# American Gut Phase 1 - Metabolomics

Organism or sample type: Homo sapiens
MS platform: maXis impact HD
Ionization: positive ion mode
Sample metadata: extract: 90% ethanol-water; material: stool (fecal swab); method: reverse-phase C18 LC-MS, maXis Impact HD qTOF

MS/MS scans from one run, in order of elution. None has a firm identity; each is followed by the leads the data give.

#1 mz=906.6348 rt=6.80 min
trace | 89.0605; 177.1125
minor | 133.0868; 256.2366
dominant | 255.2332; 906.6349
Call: Ion formula probably C44H92NO17+. This ion alone may not settle the call.

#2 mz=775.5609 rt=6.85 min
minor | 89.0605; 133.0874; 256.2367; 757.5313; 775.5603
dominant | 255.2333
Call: Ion formula probably C39H81O14+. What was isolated is the M+2 isotope of that ion.

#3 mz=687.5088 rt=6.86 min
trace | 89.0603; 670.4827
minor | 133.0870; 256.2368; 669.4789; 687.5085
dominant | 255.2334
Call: Ion formula probably C35H73O12+. What was isolated is the M+2 isotope of that ion.

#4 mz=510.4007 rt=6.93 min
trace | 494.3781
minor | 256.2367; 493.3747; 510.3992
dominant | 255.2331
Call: Ion formula probably C26H56NO8+. This spectrum alone may not be enough to confirm it.

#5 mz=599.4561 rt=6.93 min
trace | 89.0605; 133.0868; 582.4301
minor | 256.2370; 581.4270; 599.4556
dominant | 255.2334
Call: Ion formula probably C31H65O10+. What was isolated is the M+2 isotope of that ion.

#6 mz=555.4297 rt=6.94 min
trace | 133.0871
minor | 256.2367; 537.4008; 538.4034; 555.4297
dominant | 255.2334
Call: Ion formula probably C29H61O9+. What was isolated is the M+2 isotope of that ion.

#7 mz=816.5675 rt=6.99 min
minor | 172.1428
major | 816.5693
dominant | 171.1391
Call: Ion formula C40H82NO15+; adduct and structure open. A better scan would help confirm this.

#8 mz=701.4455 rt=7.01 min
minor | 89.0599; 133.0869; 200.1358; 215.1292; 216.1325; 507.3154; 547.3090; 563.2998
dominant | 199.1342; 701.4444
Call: Ion formula probably C35H66NaO12+. This ion alone may not settle the call.

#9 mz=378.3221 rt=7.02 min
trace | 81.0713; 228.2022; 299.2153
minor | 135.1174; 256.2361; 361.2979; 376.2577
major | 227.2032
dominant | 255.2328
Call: Likely formula C20H40O5 ([M+NH4]+, ion C20H44NO5+). Some main peaks are unassigned, so the spectrum may be mixed.

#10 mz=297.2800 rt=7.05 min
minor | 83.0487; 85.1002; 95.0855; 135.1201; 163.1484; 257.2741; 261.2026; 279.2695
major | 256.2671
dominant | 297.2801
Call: Ion formula C19H37O2+; adduct and structure open. A better scan would help confirm this.

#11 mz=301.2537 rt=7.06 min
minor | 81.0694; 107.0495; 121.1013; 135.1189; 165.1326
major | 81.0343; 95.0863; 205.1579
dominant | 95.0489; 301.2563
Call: Candidate ion formulas, none certain: C21H33O+ (score 0.77, explains 51%). Assuming C21H33O+: peaks explained: 205.1579 C14H21O+, 121.1013 C9H13+, 107.0495 C7H7O+, 95.0863 C7H11+, 95.0489 C6H7O+, 81.0694 C6H9+. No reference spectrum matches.

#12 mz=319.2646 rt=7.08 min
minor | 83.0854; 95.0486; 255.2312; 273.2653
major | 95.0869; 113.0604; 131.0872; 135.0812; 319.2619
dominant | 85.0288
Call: Ion formula probably C21H35O2+.

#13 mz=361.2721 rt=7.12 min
minor | 81.0351; 81.0735; 95.0489 [C6H7O+]; 95.0854 [C7H11+]; 135.1148; 165.1328; 177.1293; 205.1626; 302.2584
dominant | 301.2535 [C21H33O+ loss of C2H4O2]
Call: Ion formula probably C23H37O3+. This ion alone may not settle the call.

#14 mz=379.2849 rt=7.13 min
minor | 81.0341 [C5H5O+]; 87.0450; 95.0496 [C6H7O+]; 219.2118; 245.2263 [C18H29+ loss of C5H10O4]; 379.2859 [C23H39O4+ (precursor)]
major | 113.0604 [C6H9O2+]; 302.2605 [C21H34O+•]; 319.2659
dominant | 301.2539 [C21H33O+ loss of C2H6O3]
Call: [M+H]+ of C23H38O4; a weak lead is Persenone A, CCCCCC=CCC=CCCCCCC=CC(=O)CC(O)COC(C)=O or something close to it.
Structure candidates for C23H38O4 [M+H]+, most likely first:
- Persenone A, CCCCCC=CCC=CCCCCCC=CC(=O)CC(O)COC(C)=O (51%)
- other (49%)

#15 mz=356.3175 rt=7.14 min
minor | 81.0704 [C6H9+]; 133.1037; 179.1819; 310.3131; 331.3058
major | 86.0969 [C5H12N+]; 121.1042; 135.1189
dominant | 132.1013 [C6H14NO2+]; 356.3151 [C21H42NO3+ (precursor)]
Call: Ion formula probably C21H42NO3+.
Structure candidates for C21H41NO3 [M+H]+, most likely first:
- 3-methyl-2-(pentadecanoylamino)pentanoic acid, CCCCCCCCCCCCCCC(=O)NC(C(=O)O)C(C)CC (20%)
- other (80%)

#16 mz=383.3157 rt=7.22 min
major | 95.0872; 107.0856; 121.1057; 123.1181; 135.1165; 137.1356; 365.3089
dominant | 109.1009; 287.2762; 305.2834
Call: Ion formula probably C23H43O4+. This ion alone may not settle the call.

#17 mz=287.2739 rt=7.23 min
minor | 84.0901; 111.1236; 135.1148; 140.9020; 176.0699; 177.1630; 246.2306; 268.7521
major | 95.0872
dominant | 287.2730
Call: Ion formula probably C21H35+. A better scan would help confirm this.

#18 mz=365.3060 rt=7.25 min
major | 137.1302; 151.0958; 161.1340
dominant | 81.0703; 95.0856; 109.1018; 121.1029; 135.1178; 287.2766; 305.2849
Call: Ion formula C23H41O3+; adduct and structure open. A better scan would help confirm this.

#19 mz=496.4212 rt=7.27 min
minor | 163.1465; 375.2880; 494.5548
major | 89.0590; 133.0854; 227.2041; 283.1756 [C12H27O7+]; 480.3986
dominant | 479.3958 [C26H55O7+ loss of NH3]; 496.4229 [C26H58NO7+ (precursor)]
Call: Likely formula C26H54O7 ([M+NH4]+, ion C26H58NO7+).
Structure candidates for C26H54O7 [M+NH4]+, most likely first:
- 3,6,9,12,15,18-Hexaoxadotriacontan-1-ol, CCCCCCCCCCCCCCOCCOCCOCCOCCOCCOCCO (38%)
- CCCCCCCCCCOCCOCCOCCOCCOCCOCCCCCCO (4%)
- CCCCCCCCOCCOCCOCCOCCOCCOCCOCCCCCC (4%)
- other (54%)

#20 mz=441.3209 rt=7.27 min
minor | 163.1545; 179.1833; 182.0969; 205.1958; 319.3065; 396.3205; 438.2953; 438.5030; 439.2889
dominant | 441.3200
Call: Ion formula probably C25H45O6+. A better scan would help confirm this.

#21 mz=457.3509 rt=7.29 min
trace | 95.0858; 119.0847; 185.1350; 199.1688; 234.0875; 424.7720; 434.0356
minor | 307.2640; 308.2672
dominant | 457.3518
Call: Ion formula probably C26H49O6+. A better scan would help confirm this.

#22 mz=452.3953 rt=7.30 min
minor | 97.1014 [C7H13+]; 133.0845; 155.1020; 239.1586; 285.2752; 436.3669; 450.3038; 450.3432
major | 98.9859
dominant | 435.3691 [C24H51O6+ loss of NH3]
Call: Likely formula C24H50O6 ([M+NH4]+, ion C24H54NO6+). Likely class: Organooxygen compounds. A better scan would help confirm this.
Structure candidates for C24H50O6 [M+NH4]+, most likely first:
- CCCCCCCCCCCCCCOCCOCCOCCOCCOCCO (42%)
- other (58%)

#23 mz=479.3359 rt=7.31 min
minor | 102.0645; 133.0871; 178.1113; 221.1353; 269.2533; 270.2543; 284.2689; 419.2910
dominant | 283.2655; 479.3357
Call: Ion formula probably C28H47O6+. A better scan would help confirm this.

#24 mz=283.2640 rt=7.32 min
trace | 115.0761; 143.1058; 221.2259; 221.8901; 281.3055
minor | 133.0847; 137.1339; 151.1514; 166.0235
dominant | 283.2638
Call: Ion formula C18H35O2+; adduct and structure open. A better scan would help confirm this.

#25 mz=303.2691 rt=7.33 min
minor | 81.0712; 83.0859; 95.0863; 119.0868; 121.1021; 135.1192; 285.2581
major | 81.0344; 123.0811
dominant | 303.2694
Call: Ion formula C21H35O+; adduct and structure open. A better scan would help confirm this.

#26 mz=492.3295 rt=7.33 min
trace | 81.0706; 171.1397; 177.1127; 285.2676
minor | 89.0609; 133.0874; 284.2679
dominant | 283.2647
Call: Ion formula probably C28H46NO6+. A better scan would help confirm this.

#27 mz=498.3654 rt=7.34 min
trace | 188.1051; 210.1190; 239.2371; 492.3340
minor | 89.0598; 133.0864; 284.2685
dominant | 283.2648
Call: Low-mass fragments fit 89.0598 C4H9O2+. No formula scored well. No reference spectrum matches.

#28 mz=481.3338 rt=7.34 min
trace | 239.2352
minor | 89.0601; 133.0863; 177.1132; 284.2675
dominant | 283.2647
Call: Low-mass fragments fit 89.0601 C4H9O2+. No formula scored well. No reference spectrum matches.

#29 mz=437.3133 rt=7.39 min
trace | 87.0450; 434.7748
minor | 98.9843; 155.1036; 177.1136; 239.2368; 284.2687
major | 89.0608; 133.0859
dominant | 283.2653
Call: Ion formula probably C28H41N2O2+. A better scan would help confirm this.

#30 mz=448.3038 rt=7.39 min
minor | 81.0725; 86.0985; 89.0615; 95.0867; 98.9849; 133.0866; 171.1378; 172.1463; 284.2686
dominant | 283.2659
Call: Ion formula C26H42NO5+; adduct and structure open. A better scan would help confirm this.

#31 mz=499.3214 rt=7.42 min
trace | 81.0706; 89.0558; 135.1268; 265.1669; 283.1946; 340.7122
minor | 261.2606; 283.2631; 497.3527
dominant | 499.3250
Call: Low-mass fragments fit 81.0706 C6H9+. No formula scored well. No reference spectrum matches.

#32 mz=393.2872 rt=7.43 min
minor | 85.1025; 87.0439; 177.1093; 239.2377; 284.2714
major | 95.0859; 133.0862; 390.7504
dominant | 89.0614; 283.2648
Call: Ion formula probably C20H41O7+. A better scan would help confirm this.

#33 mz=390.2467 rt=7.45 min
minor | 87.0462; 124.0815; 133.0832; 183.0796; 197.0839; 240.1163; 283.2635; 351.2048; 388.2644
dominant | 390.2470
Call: Ion formula probably C23H36NO2S+. A better scan would help confirm this.

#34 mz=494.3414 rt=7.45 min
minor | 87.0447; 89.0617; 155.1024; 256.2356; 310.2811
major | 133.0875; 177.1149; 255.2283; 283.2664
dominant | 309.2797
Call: Low-mass fragments fit 87.0447 C4H7O2+. No formula scored well. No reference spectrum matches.
